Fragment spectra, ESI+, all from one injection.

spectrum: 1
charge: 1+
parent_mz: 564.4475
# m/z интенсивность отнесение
62.0603 0.02
69.0700 0.02
81.0699 0.02
83.0855 0.02
89.0597 0.06
95.0855 0.02
97.1012 0.02
109.1011 0.01
133.0860 0.03
177.1122 0.01
282.2790 0.03
300.2896 0.01
308.2946 0.04 C20H38NO+
309.2787 1.00 C20H37O2+
310.2821 0.11
326.3050 0.01
435.3008 0.01
Call: Tentatively CCCCCCCCC=CCCCCCCCC(=O)OCCOCCOCCOCCOCCOCCO or a related isomer (C30H58O8, [M+NH4]+). (p = 0.67). RT = 8.5 min.
Candidates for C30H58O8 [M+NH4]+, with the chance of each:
- CCCCCCCCC=CCCCCCCCC(=O)OCCOCCOCCOCCOCCOCCO (0.67)
- something else (0.33)

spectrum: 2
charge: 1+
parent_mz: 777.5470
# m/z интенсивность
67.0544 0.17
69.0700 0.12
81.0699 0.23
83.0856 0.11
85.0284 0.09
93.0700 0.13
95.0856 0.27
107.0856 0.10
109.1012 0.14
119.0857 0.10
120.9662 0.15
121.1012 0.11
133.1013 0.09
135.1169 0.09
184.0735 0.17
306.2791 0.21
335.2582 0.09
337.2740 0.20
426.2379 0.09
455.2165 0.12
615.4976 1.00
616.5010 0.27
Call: Fragments with one fitting formula: 135.1169 C10H15+, 133.1013 C10H13+, 119.0857 C9H11+, 109.1012 C8H13+, 107.0856 C8H11+, 95.0856 C7H11+, 93.0700 C7H9+, 85.0284 C4H5O2+, 83.0856 C6H11+, 81.0699 C6H9+, 69.0700 C5H9+, 67.0544 C5H7+. No formula scored well. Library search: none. RT = 8.5 min

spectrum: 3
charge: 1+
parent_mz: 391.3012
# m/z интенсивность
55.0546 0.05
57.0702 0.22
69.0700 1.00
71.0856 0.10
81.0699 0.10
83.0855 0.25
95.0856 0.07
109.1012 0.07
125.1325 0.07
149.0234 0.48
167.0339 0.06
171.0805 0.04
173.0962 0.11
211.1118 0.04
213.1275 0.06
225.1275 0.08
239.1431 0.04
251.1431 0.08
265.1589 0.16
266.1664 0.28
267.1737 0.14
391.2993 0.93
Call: Fragments with one fitting formula: 125.1325 C9H17+, 109.1012 C8H13+, 95.0856 C7H11+, 83.0855 C6H11+, 81.0699 C6H9+, 71.0856 C5H11+, 69.0700 C5H9+, 57.0702 C4H9+, 55.0546 C4H7+. No formula scored well. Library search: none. RT = 8.5 min

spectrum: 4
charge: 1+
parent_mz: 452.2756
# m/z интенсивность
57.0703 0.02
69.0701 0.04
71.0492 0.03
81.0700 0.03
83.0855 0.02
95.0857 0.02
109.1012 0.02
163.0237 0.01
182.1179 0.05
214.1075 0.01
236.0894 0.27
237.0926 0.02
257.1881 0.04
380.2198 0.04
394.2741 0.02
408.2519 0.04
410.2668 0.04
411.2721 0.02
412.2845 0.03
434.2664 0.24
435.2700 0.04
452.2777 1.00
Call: Precursor loses H2O to 434.2664. Fragments with one fitting formula: 109.1012 C8H13+, 95.0857 C7H11+, 83.0855 C6H11+, 81.0700 C6H9+, 71.0492 C4H7O+, 69.0701 C5H9+, 57.0703 C4H9+. Ranked ion formulas (unconfirmed): C21H43NO7P+ (75% of fragment height). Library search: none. RT = 8.5 min

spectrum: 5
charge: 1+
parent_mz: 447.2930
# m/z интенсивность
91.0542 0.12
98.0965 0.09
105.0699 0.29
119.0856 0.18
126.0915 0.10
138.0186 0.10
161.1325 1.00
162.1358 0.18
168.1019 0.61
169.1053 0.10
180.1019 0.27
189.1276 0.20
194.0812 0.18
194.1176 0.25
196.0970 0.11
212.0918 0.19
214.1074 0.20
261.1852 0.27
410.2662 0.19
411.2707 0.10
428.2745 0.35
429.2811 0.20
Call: Ion formula probably C26H40NO5+. What was isolated is the M+1 isotope of that ion. (p = 0.75). RT = 8.6 min

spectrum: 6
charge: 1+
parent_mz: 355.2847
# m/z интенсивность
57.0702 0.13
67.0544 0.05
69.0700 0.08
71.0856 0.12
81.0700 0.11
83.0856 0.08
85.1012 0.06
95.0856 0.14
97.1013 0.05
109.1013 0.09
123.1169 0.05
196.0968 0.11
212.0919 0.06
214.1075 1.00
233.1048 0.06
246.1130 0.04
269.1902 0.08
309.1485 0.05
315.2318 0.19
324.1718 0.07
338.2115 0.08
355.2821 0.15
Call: Ion formula probably C21H39O4+. Much of the strong signal is not assigned to this ion. RT = 8.5 min

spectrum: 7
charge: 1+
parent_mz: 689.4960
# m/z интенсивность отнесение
55.0546 0.01
57.0338 0.01
67.0543 0.02 C5H7+
69.0699 0.02 C5H9+
81.0699 0.03 C6H9+
83.0855 0.01
93.0698 0.01
95.0855 0.03 C7H11+
97.1012 0.01
107.0855 0.01
109.1011 0.02 C8H13+
121.1014 0.01
133.1013 0.01
184.0732 0.01
335.2190 0.01
337.2345 0.01
337.2726 0.05 C19H38NaO3+
353.2295 0.39 C18H34NaO5+
354.2329 0.04
409.2557 0.11 C21H38NaO6+
410.2589 0.01
689.4948 1.00 C39H70NaO8+ (precursor)
Call: Ion formula probably C39H70NaO8+. Another ion of the same compound would help confirm this. (p = 0.67). RT = 8.6 min

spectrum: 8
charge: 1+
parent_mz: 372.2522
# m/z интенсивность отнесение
81.0699 0.25 C6H9+
95.0856 0.28 C7H11+
107.0856 0.17 C8H11+
109.1013 0.18 C8H13+
120.0575 0.33 C8H8O+•
121.1012 0.20
123.1168 0.26 C9H15+
129.0547 0.14 C6H9O3+
135.1168 0.16 C10H15+
147.0652 0.19
156.1020 0.45 C8H14NO2+
161.1325 0.29 C12H17+
173.1325 0.32 C13H17+ loss of C10H17NO3
175.1482 0.14 C13H19+ loss of C10H15NO3
182.1177 0.43 C10H16NO2+ loss of C13H18O
191.1796 0.21 C14H23+ loss of C9H11NO3
196.0968 0.15 C10H14NO3+ loss of C13H20
200.0918 0.66
214.1074 0.20
340.3209 0.15
354.2429 0.54 C23H32NO2+ loss of H2O
372.2527 1.00 C23H34NO3+ (precursor)
Call: C23H34NO3+; most likely C23H33NO3 as [M+H]+. No structure assigned. A better scan would help confirm this. (p = 0.73). RT = 8.5 min

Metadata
Sample origin: Alternaria
MS platform: Q Exactive
Material: fungal culture extract
Extract: ethyl acetate
Time: 3 weeks
Method: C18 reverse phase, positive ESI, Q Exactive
Dataset: Chemical and Genetic Fungal Diversity
Accession: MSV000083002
